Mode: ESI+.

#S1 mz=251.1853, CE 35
59.050 <100%> (C3H7O+ (loss of C9H20O4))
57.034 <12%> (C3H5O+ (loss of C9H22O4))
94.930 <6%>
172.852 <5%>
117.092 <5%> (C6H13O2+ (loss of C6H14O3))
127.955 <5%>
121.040 <4%>
Interpretation: [M+H]+ of C12H26O5; a weak lead is Tetrapropylene glycol, CC(O)COC(C)COC(C)COC(C)CO or something close to it. Class: Organooxygen compounds. Estimated probability 0.51. Retention time: 8.5 min.
Candidates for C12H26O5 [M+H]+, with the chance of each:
0.32 Tetrapropylene glycol, CC(O)COC(C)COC(C)COC(C)CO
0.07 CC(O)COCC(C)OC(C)COCC(C)O
0.06 1-[2-[2-(2-hydroxypropoxy)propoxy]propoxy]propan-2-ol, CC(O)COCC(C)OCC(C)OCC(C)O
0.04 3-[3-[3-(3-hydroxypropoxy)propoxy]propoxy]propan-1-ol, OCCCOCCCOCCCOCCCO
0.51 none of these

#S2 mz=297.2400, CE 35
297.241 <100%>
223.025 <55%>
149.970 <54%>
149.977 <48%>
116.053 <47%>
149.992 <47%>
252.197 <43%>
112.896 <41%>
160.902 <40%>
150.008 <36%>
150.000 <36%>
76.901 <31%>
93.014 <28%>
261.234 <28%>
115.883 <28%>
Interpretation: The ion is C16H34NaO3+. Another ion of the same compound would help confirm this. Some main peaks are unassigned, so the spectrum may be mixed. The spectrum may be mixed. Retention time: 8.5 min.

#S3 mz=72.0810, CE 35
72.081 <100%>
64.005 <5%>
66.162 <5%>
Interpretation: Tentative composition C4H10N+. Another ion of the same compound would help confirm this. Retention time: 8.5 min.

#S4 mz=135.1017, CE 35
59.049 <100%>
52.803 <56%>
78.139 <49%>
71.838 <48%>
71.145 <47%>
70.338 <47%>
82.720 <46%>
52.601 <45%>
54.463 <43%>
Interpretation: The ion is C6H15O3+. A better scan would help confirm this. Some main peaks are unassigned, so the spectrum may be mixed. Retention time: 8.5 min.

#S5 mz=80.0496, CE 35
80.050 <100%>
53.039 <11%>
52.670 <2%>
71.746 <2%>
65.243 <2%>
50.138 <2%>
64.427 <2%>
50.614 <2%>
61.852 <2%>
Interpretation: The ion is C5H6N+. A better scan would help confirm this. Retention time: 8.5 min.

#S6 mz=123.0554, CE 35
123.056 <100%> (precursor)
80.050 <63%> (C5H6N+ (loss of HNCO))
96.045 <19%> (C5H6NO+ (loss of HCN))
92.309 <14%>
91.778 <14%>
56.262 <13%>
91.353 <13%>
112.551 <13%>
Interpretation: [M+H]+ of C6H6N2O; a weak lead is Nicotinamide, NC(=O)c1cccnc1 or something close to it. Class: Pyridines and derivatives. Estimated probability 0.62. Retention time: 8.5 min.
Candidates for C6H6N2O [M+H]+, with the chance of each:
0.44 Nicotinamide, NC(=O)c1cccnc1
0.08 Isonicotinamide, NC(=O)c1ccncc1
0.48 none of these

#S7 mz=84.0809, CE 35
84.081 <100%> (precursor)
56.050 <35%> (C3H6N+ (loss of C2H4))
55.054 <4%> (C4H7+ (loss of CH3N))
60.939 <3%>
58.039 <3%>
Interpretation: Ion C5H10N+, likely [M+H]+ of C5H9N; structure open. Estimated probability 0.83. Retention time: 8.5 min.
Candidates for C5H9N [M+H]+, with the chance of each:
0.24 Pentanenitrile, CCCCC#N
0.13 2-Methylbutyronitrile, CCC(C)C#N
0.07 1,2,3,6-Tetrahydropyridine, C1=CCNCC1
0.56 none of these

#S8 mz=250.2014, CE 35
57.034 <100%> (C3H5O+ (loss of C9H23NO3))
59.050 <36%> (C3H7O+ (loss of C9H21NO3))
99.081 <12%> (C6H11O+ (loss of C6H17NO3))
157.123 <11%> (C9H17O2+ (loss of C3H11NO2))
149.998 <8%>
149.984 <7%>
144.928 <7%>
149.967 <7%>
213.957 <6%>
175.972 <6%>
149.974 <6%>
221.928 <6%>
54.072 <6%>
153.991 <5%>
Interpretation: Ion C12H28NO4+, likely [M+NH4]+ of C12H24O4; structure open. A better scan would help confirm this. Estimated probability 0.76. Retention time: 8.5 min.
Candidates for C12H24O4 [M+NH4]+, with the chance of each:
0.31 C=CCOCC(C)OCC(C)OCC(C)O
0.07 2-[2-(2-prop-2-enoxypropoxy)propoxy]propan-1-ol, C=CCOC(C)COC(C)COC(C)CO
0.62 none of these

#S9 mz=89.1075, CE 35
72.081 <100%> (C4H10N+ (loss of NH3))
Interpretation: Ion C4H13N2+, likely [M+H]+ of C4H12N2; structure open. Class: Organonitrogen compounds. Estimated probability 0.75. Retention time: 8.5 min.
Candidates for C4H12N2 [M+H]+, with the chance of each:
0.16 Putrescine, NCCCCN
0.05 N'-methylpropane-1,3-diamine, CNCCCN
0.04 1,1-Dimethylethylenediamine, CN(C)CCN
0.04 N-Ethylethylenediamine, CCNCCN
0.71 none of these

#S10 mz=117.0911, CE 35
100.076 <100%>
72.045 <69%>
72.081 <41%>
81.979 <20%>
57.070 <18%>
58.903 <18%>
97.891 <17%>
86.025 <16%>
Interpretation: Tentative composition C6H13O2+. May be an in-source fragment. Some main peaks are unassigned, so the spectrum may be mixed. Retention time: 8.5 min.

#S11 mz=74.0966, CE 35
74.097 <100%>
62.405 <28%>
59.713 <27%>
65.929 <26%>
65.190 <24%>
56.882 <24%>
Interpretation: The ion is C4H12N+. A better scan would help confirm this. Some main peaks are unassigned, so the spectrum may be mixed. Retention time: 8.5 min.

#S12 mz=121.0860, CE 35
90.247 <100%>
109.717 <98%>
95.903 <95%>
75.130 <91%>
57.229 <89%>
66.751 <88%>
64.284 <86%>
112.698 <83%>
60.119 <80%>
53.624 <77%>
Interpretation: Tentative composition C5H13O3+. A better scan would help confirm this. Some main peaks are unassigned, so the spectrum may be mixed. Retention time: 8.5 min.

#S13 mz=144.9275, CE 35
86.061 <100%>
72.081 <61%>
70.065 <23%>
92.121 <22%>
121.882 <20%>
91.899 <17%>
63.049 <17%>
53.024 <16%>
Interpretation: No annotation. Retention time: 8.6 min.

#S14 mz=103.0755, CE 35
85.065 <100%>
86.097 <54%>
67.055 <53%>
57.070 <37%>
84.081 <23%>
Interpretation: Losses from the precursor: H2O to 85.065, 2 H2O to 67.055, CH2O2 to 57.070. Retention time: 8.6 min.

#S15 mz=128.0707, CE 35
82.066 <100%> (C5H8N+ (loss of CH2O2))
85.077 <53%>
55.055 <43%> (C4H7+ (loss of C2H3NO2))
128.071 <37%> (precursor)
68.050 <23%> (C4H6N+ (loss of C2H4O2))
110.072 <17%>
86.061 <16%> (C4H8NO+ (loss of C2H2O))
85.024 <9%>
58.960 <8%>
Interpretation: Ion C6H10NO2+, likely [M+H]+ of C6H9NO2; structure open. Estimated probability 0.86. Retention time: 8.6 min.
Candidates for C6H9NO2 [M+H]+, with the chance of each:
0.37 2,3,4,5-tetrahydropyridine-2-carboxylic acid, O=C(O)C1CCCC=N1
0.11 4-Methylene-proline, C=C1CNC(C(=O)O)C1
0.52 none of these

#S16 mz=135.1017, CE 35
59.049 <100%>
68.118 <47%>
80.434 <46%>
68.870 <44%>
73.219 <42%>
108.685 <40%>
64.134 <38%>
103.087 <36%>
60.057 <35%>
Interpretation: Ion C6H15O3+, likely [M+H]+ of C6H14O3; structure open. Some main peaks are unassigned, so the spectrum may be mixed. Retention time: 8.6 min.

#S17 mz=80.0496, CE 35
80.050 <100%> (precursor)
53.039 <8%> (C4H5+ (loss of HCN))
72.431 <2%>
Interpretation: The ion is C5H6N+. A better scan would help confirm this. Estimated probability 0.97. Retention time: 8.6 min.

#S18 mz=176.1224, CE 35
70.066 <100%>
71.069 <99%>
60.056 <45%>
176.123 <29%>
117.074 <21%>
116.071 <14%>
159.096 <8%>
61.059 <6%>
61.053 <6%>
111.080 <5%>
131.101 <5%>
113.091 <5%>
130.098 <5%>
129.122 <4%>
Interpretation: Tentatively Arginine, NC(N)=NCCCC(N)C(=O)O (C6H14N4O2, [M+H]+). Class: Carboxylic acids and derivatives. What was isolated is the M+1 isotope of that ion. Estimated probability 0.65. Retention time: 8.6 min.

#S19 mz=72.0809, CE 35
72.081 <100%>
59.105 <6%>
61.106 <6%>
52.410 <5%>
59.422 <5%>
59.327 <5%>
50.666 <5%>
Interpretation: Tentative composition C4H10N+. Another ion of the same compound would help confirm this. Retention time: 8.6 min.

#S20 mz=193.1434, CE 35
59.050 <100%> (C3H7O+ (loss of C6H14O3))
65.190 <4%>
51.643 <4%>
72.284 <3%>
92.663 <3%>
158.635 <3%>
87.414 <3%>
Interpretation: Ion C9H21O4+, likely [M+H]+ of C9H20O4; structure open. Class: Organooxygen compounds. A better scan would help confirm this. Estimated probability 0.91. Retention time: 8.6 min.
Candidates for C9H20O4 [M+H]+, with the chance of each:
0.17 2-[2-(2-hydroxypropoxy)propoxy]propan-1-ol, CC(O)COC(C)COC(C)CO
0.09 1-[2-(2-hydroxypropoxy)propoxy]propan-2-ol, CC(O)COCC(C)OCC(C)O
0.06 3-[3-(3-hydroxypropoxy)propoxy]propan-1-ol, OCCCOCCCOCCCO
0.68 none of these

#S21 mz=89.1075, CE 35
72.081 <100%> (C4H10N+ (loss of NH3))
Interpretation: Ion C4H13N2+, likely [M+H]+ of C4H12N2; structure open. Class: Organonitrogen compounds. A better scan would help confirm this. Estimated probability 0.78. Retention time: 8.6 min.
Candidates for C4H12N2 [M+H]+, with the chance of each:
0.33 Putrescine, NCCCCN
0.05 1,1-Dimethylethylenediamine, CN(C)CCN
0.04 N-Ethylethylenediamine, CCNCCN
0.03 2-N'-methylpropane-2,2-diamine, CNC(C)(C)N (in silico)
0.55 none of these

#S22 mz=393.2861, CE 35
376.261 <100%> (C21H34N3O3+ (loss of NH3))
302.189 <5%>
112.896 <5%>
176.876 <5%>
57.070 <4%> (C4H9+)
82.985 <4%>
87.881 <4%>
309.254 <4%>
73.081 <3%>
56.066 <3%>
209.128 <3%>
Interpretation: [M+NH4]+ of C21H33N3O3; a weak lead is CC(C)(C)C(=O)Nc1cc(NC(=O)C(C)(C)C)cc(NC(=O)C(C)(C)C)c1 or something close to it. Class: Benzene and substituted derivatives. Estimated probability 0.51. Retention time: 8.6 min.
Candidates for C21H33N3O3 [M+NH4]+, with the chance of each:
0.42 CC(C)(C)C(=O)Nc1cc(NC(=O)C(C)(C)C)cc(NC(=O)C(C)(C)C)c1
0.58 none of these

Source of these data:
Species: Vibrio cholerae
Mass spectrometer: Thermo Fusion Orbitrap
Strain: N16961 background
Material: bacterial cells
Method: hilic pos
Sample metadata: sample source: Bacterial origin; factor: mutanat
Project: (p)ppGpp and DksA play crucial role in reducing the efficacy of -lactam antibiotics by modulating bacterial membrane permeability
